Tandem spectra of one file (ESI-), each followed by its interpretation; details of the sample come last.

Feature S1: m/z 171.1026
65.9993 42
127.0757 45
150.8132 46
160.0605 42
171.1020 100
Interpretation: Ion formula probably C9H15O3-. Elutes at 17.9 min. Collision energy 35.

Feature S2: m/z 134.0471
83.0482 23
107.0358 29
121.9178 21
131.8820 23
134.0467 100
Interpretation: Mass differences fit HCN to 107.0358. Ion formula probably C5H4N5-. Elutes at 17.9 min. Collision energy 35.

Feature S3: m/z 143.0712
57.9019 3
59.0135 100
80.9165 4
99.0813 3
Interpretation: Ion C7H11O3-, likely [M-H]- of C7H12O3; structure open. Estimated probability 0.75. The spectrum may be mixed. Elutes at 17.9 min. Collision energy 35.

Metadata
Organism: Vibrio cholerae
Instrument: Thermo Fusion Orbitrap
Material: bacterial cells
Method: hilic neg
Strain: N16961 background
Project: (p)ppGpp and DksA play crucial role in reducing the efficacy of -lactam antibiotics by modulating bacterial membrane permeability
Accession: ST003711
